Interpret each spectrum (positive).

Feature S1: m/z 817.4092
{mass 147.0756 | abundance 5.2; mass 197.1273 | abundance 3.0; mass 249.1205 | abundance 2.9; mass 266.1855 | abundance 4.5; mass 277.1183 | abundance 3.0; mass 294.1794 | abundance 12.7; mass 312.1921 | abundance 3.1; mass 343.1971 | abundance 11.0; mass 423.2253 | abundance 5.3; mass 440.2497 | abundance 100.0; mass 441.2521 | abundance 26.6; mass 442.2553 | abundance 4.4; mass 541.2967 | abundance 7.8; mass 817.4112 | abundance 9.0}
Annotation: Tentative composition C38H57N8O12+. (p = 0.69). Observed at 3.6 min.
Chance of each structure for C38H56N8O12 [M+H]+: 0.15 CC(C)C(NC(=O)C1CCCN1C(=O)C1CCCN1C(=O)C(NC(=O)C(Cc1ccccc1)NC(=O)C(N)CCC(=O)O)C(C)O)C(=O)NC(CCC(N)=O)C(=O)O (in silico); 0.85 none of these
Annotated peaks: 147.0756 C5H11N2O3+; 266.1855 C14H24N3O2+; 294.1794 C15H24N3O3+; 817.4112 C38H57N8O12+ precursor

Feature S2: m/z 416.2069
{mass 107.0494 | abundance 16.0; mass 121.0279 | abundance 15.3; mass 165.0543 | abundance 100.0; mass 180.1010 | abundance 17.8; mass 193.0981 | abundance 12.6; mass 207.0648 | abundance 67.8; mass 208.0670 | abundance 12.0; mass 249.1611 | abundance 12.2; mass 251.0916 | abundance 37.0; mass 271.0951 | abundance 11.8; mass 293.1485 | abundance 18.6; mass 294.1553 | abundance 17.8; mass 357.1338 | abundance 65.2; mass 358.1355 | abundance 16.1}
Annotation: Tentative composition C23H30NO6+. (p = 0.68). Observed at 4.5 min.
Annotated peaks: 107.0494 C7H7O+; 121.0279 C7H5O2+; 165.0543 C9H9O3+; 180.1010 C10H14NO2+; 207.0648 C11H11O4+; 251.0916 C13H15O5+; 271.0951 C16H15O4+; 357.1338 C20H21O6+

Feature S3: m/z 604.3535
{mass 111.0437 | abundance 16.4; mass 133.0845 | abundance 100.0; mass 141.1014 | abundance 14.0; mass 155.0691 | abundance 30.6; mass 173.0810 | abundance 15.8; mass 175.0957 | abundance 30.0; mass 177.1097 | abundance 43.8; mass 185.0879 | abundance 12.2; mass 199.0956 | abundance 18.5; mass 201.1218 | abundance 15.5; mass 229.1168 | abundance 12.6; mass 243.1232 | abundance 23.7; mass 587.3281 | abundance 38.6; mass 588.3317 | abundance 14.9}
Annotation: Tentative composition C26H54NO14+. A better scan would help confirm this. Observed at 3.9 min.

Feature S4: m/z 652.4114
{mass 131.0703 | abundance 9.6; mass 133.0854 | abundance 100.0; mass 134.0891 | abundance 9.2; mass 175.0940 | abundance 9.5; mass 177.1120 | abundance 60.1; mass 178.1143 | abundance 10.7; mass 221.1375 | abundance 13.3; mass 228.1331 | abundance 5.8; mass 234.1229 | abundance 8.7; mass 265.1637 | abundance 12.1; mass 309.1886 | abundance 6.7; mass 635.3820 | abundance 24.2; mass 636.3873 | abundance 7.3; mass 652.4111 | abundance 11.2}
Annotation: Tentatively HO-PEG14-OH, OCCOCCOCCOCCOCCOCCOCCOCCOCCOCCOCCOCCOCCOCCO (C28H58O15, [M+NH4]+). Class: Organooxygen compounds. (p = 0.50). Observed at 4.2 min.
Chance of each structure for C28H58O15 [M+NH4]+: 0.50 HO-PEG14-OH, OCCOCCOCCOCCOCCOCCOCCOCCOCCOCCOCCOCCOCCOCCO; 0.50 none of these
Annotated peaks: 131.0703 C6H11O3+; 133.0854 C6H13O3+; 177.1120 C8H17O4+; 221.1375 C10H21O5+; 265.1637 C12H25O6+; 309.1886 C14H29O7+; 635.3820 C28H59O15+; 652.4111 C28H62NO15+ precursor

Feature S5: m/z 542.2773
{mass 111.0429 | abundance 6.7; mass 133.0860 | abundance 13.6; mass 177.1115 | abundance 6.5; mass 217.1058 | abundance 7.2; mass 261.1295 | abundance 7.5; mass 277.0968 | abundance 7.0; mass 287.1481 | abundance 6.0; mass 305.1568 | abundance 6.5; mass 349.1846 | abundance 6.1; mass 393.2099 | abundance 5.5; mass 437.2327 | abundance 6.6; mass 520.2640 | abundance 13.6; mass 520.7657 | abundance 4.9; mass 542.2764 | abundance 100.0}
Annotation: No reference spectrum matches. Tentative formulas, best first: C27H44NO8S+, score 0.21. Small ions: 133.0860 C6H13O3+. Commonly read as 133.0860 (polyethylene glycol unit), though other structures fit. Observed at 4.6 min.

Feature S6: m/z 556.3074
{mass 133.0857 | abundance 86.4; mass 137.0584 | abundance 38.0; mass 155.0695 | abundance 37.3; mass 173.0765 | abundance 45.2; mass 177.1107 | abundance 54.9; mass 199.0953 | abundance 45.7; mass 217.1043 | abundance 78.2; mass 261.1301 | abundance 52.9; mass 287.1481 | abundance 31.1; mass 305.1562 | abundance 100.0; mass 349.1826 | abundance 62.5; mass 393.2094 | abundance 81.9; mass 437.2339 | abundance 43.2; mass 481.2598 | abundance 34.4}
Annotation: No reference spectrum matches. No confident formula. Small ions: 133.0857 C6H13O3+. Commonly read as 133.0857 (polyethylene glycol unit), though other structures fit. Observed at 4.6 min.

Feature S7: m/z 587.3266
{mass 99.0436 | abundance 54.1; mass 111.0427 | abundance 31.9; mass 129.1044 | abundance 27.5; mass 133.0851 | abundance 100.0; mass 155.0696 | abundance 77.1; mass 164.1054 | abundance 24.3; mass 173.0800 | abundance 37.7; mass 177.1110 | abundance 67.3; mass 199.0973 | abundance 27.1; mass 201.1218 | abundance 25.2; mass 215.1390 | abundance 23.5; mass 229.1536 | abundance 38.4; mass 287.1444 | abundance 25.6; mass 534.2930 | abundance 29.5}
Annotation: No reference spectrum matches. No confident formula. Observed at 3.9 min.

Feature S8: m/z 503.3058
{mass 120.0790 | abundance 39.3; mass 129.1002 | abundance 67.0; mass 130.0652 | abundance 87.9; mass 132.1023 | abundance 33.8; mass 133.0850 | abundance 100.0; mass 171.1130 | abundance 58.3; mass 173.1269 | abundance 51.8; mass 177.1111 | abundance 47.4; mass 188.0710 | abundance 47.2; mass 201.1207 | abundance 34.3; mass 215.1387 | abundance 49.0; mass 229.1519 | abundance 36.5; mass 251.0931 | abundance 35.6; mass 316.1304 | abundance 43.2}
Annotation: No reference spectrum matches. No confident formula. Small ions: 132.1023 C6H14NO2+, 130.0652 C9H8N+. Commonly read as 130.0652 (indole methylene), though other structures fit. Observed at 3.8 min.

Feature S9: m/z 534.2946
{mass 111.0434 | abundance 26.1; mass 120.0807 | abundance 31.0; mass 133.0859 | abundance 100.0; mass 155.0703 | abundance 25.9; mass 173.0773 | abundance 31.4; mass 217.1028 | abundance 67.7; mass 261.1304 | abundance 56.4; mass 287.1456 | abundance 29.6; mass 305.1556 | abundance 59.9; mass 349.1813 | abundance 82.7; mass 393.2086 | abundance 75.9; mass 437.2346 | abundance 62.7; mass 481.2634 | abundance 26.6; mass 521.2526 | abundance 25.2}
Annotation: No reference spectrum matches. No confident formula. Small ions: 155.0703 C8H11O3+, 133.0859 C6H13O3+, 120.0807 C8H10N+. Commonly read as 133.0859 (polyethylene glycol unit), 120.0807 (phenylalanine immonium), though other structures fit. Observed at 4.6 min.

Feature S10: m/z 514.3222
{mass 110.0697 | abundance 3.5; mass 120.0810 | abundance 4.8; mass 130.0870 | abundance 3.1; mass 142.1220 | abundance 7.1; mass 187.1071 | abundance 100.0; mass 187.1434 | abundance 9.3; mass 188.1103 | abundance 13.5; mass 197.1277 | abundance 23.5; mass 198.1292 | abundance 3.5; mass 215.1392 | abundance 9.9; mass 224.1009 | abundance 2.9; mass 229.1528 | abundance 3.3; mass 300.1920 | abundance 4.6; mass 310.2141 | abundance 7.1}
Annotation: C24H44N5O7+; most likely C24H43N5O7 as [M+H]+. No structure assigned. (p = 0.76). Observed at 3.9 min.
Annotated peaks: 120.0810 C8H10N+; 142.1220 C8H16NO+; 187.1071 C8H15N2O3+; 187.1434 C9H19N2O2+; 197.1277 C10H17N2O2+; 215.1392 C10H19N2O3+; 310.2141 C21H28NO+

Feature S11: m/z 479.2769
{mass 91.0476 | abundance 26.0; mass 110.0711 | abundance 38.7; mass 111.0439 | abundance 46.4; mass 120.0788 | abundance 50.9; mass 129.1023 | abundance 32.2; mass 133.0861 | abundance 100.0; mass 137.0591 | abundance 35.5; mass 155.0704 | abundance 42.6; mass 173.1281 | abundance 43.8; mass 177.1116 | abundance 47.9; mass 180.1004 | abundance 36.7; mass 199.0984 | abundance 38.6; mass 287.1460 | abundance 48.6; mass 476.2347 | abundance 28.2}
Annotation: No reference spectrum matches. No confident formula. Small ions: 155.0704 C8H11O3+, 133.0861 C6H13O3+, 129.1023 C6H13N2O+, 111.0439 C6H7O2+. Commonly read as 133.0861 (polyethylene glycol unit), though other structures fit. Observed at 4.4 min.

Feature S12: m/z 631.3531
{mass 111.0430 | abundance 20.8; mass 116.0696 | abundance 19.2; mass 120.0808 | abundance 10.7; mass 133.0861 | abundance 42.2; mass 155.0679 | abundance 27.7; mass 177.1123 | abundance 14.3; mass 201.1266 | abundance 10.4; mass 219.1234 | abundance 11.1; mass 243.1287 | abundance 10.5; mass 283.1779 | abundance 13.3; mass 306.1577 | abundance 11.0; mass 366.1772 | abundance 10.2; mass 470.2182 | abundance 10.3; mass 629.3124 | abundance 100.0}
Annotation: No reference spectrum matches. No confident formula. Small ions: 133.0861 C6H13O3+, 120.0808 C8H10N+, 116.0696 C5H10NO2+. Commonly read as 133.0861 (polyethylene glycol unit), though other structures fit. Observed at 4.1 min.

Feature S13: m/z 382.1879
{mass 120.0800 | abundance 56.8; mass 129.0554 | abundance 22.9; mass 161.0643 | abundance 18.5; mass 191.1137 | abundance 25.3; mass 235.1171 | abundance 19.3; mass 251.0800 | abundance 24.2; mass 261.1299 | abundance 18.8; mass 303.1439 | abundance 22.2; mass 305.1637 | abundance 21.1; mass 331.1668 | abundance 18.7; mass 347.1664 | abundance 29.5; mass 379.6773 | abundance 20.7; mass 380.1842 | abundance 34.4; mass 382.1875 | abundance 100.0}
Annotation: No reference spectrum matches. No confident formula. Small ions: 120.0800 C8H10N+. Commonly read as 120.0800 (phenylalanine immonium), though other structures fit. Observed at 4.3 min.

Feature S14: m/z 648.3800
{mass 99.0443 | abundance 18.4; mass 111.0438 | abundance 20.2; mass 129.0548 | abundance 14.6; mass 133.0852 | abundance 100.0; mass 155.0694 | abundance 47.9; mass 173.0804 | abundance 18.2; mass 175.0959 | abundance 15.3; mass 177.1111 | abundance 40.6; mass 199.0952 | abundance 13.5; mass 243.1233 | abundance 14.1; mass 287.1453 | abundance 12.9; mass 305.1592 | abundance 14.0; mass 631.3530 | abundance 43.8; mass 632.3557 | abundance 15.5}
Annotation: C28H58NO15+; most likely C28H54O15 as [M+NH4]+. No structure assigned. (p = 0.90). Observed at 4.0 min.
Chance of each structure for C28H54O15 [M+NH4]+: 0.08 OCCOCCOCCOCCOCCOCCOC1COC2C(OCCOCCOCCOCCOCCO)COC12 (in silico); 0.05 O=C(O)CCCCC(=O)OCCOCCOCCOCCOCCOCCOCCOCCOCCOCCOCCO; 0.87 none of these
Annotated peaks: 99.0443 C5H7O2+; 111.0438 C6H7O2+; 129.0548 C6H9O3+; 133.0852 C6H13O3+; 155.0694 C8H11O3+; 173.0804 C8H13O4+; 175.0959 C8H15O4+; 177.1111 C8H17O4+; 199.0952 C10H15O4+; 243.1233 C12H19O5+; 305.1592 C14H25O7+; 631.3530 C28H55O15+

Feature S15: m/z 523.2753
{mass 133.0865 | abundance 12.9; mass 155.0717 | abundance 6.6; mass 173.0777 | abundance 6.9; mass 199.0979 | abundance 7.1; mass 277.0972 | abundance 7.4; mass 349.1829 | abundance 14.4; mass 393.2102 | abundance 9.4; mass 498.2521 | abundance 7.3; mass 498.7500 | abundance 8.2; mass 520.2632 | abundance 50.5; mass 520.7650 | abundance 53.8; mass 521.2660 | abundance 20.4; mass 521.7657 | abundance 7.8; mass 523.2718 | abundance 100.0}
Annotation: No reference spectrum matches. No confident formula. Observed at 4.5 min.

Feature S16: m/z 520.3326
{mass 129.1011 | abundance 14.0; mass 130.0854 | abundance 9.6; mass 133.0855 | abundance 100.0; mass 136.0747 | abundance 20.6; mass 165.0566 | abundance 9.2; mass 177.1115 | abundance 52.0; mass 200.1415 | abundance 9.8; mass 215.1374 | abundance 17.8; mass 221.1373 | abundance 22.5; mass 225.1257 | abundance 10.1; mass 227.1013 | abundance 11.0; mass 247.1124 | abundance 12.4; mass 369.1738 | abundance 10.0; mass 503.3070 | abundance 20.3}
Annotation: Tentative composition C22H50NO12+. Class: Organooxygen compounds. (p = 0.76). Observed at 3.8 min.
Annotated peaks: 133.0855 C6H13O3+; 177.1115 C8H17O4+; 221.1373 C10H21O5+; 225.1257 C16H17O+; 247.1124 C18H15O+; 503.3070 C22H47O12+

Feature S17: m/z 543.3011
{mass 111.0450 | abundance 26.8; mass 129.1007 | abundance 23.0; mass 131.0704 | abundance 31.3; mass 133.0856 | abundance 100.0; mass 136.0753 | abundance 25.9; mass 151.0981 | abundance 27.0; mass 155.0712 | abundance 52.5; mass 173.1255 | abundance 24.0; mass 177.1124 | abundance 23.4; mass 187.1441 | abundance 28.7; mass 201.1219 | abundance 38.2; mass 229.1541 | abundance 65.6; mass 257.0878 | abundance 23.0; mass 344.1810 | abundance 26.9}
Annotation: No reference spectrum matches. No confident formula. Small ions: 131.0704 C6H11O3+. Observed at 3.7 min.

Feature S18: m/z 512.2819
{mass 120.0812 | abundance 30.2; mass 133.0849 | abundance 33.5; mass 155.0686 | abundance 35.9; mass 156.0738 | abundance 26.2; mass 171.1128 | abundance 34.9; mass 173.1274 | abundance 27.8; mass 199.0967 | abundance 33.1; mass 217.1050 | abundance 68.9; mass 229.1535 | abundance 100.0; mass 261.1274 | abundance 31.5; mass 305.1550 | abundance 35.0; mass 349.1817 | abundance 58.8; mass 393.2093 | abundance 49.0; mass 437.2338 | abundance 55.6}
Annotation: Tentative composition C22H38N7O7+. This spectrum alone may not be enough to confirm it. (p = 0.67). Observed at 4.5 min.
Annotated peaks: 120.0812 C8H10N+; 133.0849 C6H13O3+; 155.0686 C6H9N3O2+•; 171.1128 C8H15N2O2+; 173.1274 C8H17N2O2+; 229.1535 C11H21N2O3+; 305.1550 C10H21N6O5+; 349.1817 C12H25N6O6+; 393.2093 C14H29N6O7+

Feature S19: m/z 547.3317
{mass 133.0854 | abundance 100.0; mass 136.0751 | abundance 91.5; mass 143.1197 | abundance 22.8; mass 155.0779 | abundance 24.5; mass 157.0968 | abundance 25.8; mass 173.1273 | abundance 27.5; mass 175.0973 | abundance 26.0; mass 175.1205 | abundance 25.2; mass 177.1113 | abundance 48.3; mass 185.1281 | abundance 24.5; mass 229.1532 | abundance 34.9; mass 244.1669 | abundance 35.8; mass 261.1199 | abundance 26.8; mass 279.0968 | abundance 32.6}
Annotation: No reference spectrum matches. No confident formula. Small ions: 157.0968 C7H13N2O2+. Observed at 3.9 min.

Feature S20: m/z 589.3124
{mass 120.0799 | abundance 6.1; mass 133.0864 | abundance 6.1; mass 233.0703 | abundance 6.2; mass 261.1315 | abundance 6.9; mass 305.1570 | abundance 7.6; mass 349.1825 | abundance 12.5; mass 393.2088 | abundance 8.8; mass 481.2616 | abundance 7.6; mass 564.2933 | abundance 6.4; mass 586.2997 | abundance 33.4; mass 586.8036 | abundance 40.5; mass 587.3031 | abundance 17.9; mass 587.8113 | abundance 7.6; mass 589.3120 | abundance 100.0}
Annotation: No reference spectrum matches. No confident formula. Small ions: 133.0864 C6H13O3+, 120.0799 C8H10N+. Commonly read as 133.0864 (polyethylene glycol unit), 120.0799 (phenylalanine immonium), though other structures fit. Observed at 4.6 min.

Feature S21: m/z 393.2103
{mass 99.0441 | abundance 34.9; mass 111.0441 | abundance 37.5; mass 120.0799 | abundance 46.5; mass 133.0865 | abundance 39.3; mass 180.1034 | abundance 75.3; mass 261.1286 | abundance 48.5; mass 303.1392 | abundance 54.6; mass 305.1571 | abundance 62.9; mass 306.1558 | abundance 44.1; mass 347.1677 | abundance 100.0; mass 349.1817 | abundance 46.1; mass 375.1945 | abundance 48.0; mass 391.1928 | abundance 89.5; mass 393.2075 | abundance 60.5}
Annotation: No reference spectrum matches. No confident formula. Mass differences fit C2H6O to 347.1677. Small ions: 120.0799 C8H10N+, 111.0441 C6H7O2+, 99.0441 C5H7O2+. Commonly read as 120.0799 (phenylalanine immonium), though other structures fit. Observed at 4.4 min.

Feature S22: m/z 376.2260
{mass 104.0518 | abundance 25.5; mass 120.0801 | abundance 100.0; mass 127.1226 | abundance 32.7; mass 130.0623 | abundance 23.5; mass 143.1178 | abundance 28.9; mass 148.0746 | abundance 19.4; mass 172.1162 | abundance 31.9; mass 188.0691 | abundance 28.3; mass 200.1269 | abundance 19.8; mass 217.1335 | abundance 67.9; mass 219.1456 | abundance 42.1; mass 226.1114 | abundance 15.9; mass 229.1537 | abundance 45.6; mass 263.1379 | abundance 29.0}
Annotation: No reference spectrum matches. Tentative formulas, best first: C17H34N3O4S+, score 0.11. Small ions: 143.1178 C7H15N2O+, 127.1226 C7H15N2+, 120.0801 C8H10N+. Commonly read as 120.0801 (phenylalanine immonium), though other structures fit. Observed at 4.1 min.

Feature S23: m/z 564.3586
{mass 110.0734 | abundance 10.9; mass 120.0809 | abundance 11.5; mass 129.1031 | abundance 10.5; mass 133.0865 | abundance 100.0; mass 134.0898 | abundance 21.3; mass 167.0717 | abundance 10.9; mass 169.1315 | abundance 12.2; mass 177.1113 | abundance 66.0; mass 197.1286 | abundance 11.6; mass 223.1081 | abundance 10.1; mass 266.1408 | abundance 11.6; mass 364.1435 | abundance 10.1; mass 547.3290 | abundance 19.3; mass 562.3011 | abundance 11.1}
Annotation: [M+NH4]+ of C24H50O13, probably dodecaethylene glycol, OCCOCCOCCOCCOCCOCCOCCOCCOCCOCCOCCOCCO. Class: Organooxygen compounds. (p = 0.81). Observed at 3.9 min.
Chance of each structure for C24H50O13 [M+NH4]+: 0.81 dodecaethylene glycol, OCCOCCOCCOCCOCCOCCOCCOCCOCCOCCOCCOCCO; 0.19 none of these
Annotated peaks: 133.0865 C6H13O3+; 167.0717 C12H9N+•; 177.1113 C8H17O4+; 364.1435 C11H26NO12+; 547.3290 C24H51O13+

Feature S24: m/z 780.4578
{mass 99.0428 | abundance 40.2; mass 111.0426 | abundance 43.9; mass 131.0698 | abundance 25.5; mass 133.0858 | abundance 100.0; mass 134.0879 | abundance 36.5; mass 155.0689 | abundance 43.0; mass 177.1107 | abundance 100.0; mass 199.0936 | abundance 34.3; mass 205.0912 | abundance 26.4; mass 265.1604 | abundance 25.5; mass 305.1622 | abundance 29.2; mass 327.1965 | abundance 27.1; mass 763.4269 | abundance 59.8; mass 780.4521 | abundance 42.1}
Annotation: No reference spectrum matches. No confident formula. Small ions: 133.0858 C6H13O3+. Commonly read as 133.0858 (polyethylene glycol unit), though other structures fit. Observed at 4.4 min.

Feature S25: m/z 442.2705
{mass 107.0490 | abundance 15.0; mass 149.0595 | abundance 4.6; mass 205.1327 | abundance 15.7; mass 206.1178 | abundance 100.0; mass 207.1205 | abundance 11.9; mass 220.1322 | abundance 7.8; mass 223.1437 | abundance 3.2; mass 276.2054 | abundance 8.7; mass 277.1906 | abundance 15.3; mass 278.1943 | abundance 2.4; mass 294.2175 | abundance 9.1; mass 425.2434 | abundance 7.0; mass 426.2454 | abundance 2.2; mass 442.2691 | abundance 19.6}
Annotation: C25H36N3O4+; most likely C25H35N3O4 as [M+H]+. No structure assigned. Class: Phenols. (p = 0.88). Observed at 3.7 min.
Chance of each structure for C25H35N3O4 [M+H]+: 0.11 NCCCCN(CCCNC(=O)CCc1ccc(O)cc1)C(=O)CCc1ccc(O)cc1 (in silico); 0.05 O=C(CCc1ccc(O)cc1)NCCCCNCCCNC(=O)CCc1ccc(O)cc1 (in silico); 0.84 none of these
Annotated peaks: 107.0490 C7H7O+; 149.0595 C9H9O2+; 205.1327 C12H17N2O+; 206.1178 C12H16NO2+; 220.1322 C13H18NO2+; 276.2054 C16H26N3O+; 277.1906 C16H25N2O2+; 294.2175 C16H28N3O2+; 425.2434 C25H33N2O4+; 442.2691 C25H36N3O4+ precursor

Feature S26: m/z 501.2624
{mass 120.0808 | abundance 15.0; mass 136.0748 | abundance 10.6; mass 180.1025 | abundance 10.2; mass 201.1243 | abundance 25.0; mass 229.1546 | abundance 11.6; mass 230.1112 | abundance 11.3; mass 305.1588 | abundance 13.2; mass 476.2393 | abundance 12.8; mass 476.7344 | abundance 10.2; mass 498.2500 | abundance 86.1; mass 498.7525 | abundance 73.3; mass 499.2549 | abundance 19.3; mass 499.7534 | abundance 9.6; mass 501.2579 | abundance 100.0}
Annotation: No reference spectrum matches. No confident formula. Small ions: 120.0808 C8H10N+. Commonly read as 120.0808 (phenylalanine immonium), though other structures fit. Observed at 4.4 min.

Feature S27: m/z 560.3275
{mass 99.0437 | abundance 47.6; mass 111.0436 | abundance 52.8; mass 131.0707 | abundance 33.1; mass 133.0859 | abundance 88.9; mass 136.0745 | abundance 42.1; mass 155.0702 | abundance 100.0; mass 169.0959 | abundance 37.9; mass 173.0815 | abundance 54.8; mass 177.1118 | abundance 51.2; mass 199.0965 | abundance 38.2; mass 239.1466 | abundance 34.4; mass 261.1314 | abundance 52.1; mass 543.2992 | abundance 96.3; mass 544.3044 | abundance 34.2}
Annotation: The ion is C24H50NO13+. A better scan would help confirm this. (p = 0.94). Observed at 3.7 min.
Annotated peaks: 99.0437 C5H7O2+; 111.0436 C6H7O2+; 131.0707 C6H11O3+; 133.0859 C6H13O3+; 155.0702 C8H11O3+; 177.1118 C8H17O4+; 199.0965 C10H15O4+; 261.1314 C12H21O6+; 543.2992 C24H47O13+

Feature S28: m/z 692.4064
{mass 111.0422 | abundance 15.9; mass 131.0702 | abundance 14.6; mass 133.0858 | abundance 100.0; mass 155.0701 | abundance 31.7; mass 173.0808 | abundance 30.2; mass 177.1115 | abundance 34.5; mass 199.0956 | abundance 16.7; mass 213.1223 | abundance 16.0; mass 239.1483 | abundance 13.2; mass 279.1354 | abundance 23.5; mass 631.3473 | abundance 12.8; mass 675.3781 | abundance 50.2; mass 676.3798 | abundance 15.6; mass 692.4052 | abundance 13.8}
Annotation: Tentative composition C30H62NO16+. (p = 0.52). Observed at 4.1 min.
Annotated peaks: 131.0702 C6H11O3+; 133.0858 C6H13O3+; 155.0701 C8H11O3+; 173.0808 C8H13O4+; 177.1115 C8H17O4+; 199.0956 C10H15O4+; 239.1483 C10H23O6+; 279.1354 C19H19O2+; 675.3781 C30H59O16+; 692.4052 C30H62NO16+ precursor

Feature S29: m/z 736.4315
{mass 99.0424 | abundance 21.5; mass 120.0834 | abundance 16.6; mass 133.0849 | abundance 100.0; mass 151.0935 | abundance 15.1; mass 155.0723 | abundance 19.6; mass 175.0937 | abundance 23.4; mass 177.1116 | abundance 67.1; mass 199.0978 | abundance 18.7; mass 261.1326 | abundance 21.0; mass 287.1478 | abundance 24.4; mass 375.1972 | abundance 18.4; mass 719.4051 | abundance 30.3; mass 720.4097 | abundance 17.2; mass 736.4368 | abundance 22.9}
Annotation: C32H66NO17+; most likely C32H62O17 as [M+NH4]+. No structure assigned. A better scan would help confirm this. (p = 0.83). Observed at 4.3 min.
Annotated peaks: 133.0849 C6H13O3+; 155.0723 C11H9N+•; 177.1116 C8H17O4+; 199.0978 C13H13NO+•; 261.1326 C12H21O6+; 287.1478 C14H23O6+; 375.1972 C28H25N+•; 719.4051 C32H63O17+; 736.4368 C32H66NO17+ precursor

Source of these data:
Listed for the study as a whole: Homo sapiens, Rattus norvegicus
MS platform: maXis
Preparation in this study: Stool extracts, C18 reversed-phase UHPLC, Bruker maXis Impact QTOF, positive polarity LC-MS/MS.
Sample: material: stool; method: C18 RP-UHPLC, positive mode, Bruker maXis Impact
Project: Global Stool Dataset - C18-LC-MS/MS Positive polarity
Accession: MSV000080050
